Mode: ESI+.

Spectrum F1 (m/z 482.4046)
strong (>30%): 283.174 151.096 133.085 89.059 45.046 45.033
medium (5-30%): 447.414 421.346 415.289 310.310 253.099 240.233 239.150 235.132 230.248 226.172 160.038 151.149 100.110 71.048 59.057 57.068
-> Ion C25H56NO7+, likely [M+NH4]+ of C25H52O7; structure open. This scan alone may not settle the call. Eluted at 21.8 min.
Candidates for C25H52O7 [M+NH4]+, with the chance of each: CCCCCCCCCCCCCOCCOCCOCCOCCOCCOCCO (9%); CCCCCCCCCCCC(C)OCCOCCOCCOCCOCCOCCO (in silico) (5%); none of these (86%)
Peak assignments: 45.033 = C2H5O+; 71.048 = C4H7O+; 151.096 = C6H15O4+; 230.248 = C14H32NO+; 239.150 = C10H23O6+; 283.174 = C12H27O7+ loss of C13H29N

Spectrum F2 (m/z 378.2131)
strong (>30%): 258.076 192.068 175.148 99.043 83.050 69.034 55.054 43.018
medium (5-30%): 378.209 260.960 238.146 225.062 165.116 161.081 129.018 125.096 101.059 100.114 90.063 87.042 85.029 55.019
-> Small ions: 161.081 C7H13O4+, 129.018 C5H5O4+, 125.096 C8H13O+, 43.018 C2H3O+. No confident formula. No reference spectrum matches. Eluted at 21.9 min.

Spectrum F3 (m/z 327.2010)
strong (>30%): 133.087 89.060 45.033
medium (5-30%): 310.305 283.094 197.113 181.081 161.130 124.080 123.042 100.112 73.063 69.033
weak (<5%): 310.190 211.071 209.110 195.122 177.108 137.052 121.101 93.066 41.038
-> [M+H]+ of C14H30O8; best candidate, uncertain: heptaethylene glycol, OCCOCCOCCOCCOCCOCCOCCO. This ion alone may not settle the call. Eluted at 21.9 min.
Peak assignments: 45.033 = C2H5O+; 69.033 = C4H5O+; 89.060 = C4H9O2+

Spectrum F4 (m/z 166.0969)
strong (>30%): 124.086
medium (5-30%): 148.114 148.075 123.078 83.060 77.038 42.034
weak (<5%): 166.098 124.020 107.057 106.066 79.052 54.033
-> Precursor loses C2H2O to 124.086. Small ions: 124.086 C6H10N3+, 83.060 C4H7N2+, 42.034 C2H4N+. Ranked ion formulas (unconfirmed): C8H12N3O+ (score 0.09, explains 46%). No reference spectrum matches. Eluted at 22.0 min.

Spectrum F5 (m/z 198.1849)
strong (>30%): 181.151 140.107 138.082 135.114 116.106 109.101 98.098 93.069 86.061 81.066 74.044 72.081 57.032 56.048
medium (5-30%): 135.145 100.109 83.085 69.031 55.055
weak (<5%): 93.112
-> Best ion formula, uncertain: C12H24NO+. Eluted at 22.0 min.

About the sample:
Sample origin: Homo sapiens
MS platform: 6545 Q-TOF LC/MS
Run details: dose: 2 uL injection
Data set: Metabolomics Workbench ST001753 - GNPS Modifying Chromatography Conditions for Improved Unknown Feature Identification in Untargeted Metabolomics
